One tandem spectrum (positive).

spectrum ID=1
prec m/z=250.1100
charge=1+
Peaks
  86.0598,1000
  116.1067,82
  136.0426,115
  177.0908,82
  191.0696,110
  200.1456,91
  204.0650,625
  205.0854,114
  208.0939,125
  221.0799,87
Composition C10H20NO4S+; not identified further. A better scan would help confirm this. Retention 93 s.

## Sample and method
Sample origin: Alternaria
Acquired on: Q Exactive
Study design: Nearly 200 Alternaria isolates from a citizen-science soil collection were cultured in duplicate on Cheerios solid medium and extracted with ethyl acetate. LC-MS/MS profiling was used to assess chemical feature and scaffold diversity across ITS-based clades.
Time: 3 weeks
Extract: ethyl acetate
Method: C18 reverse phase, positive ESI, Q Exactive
Material: fungal culture extract
Study: Chemical and Genetic Fungal Diversity
Tags: LCMS, ALTERNARIA
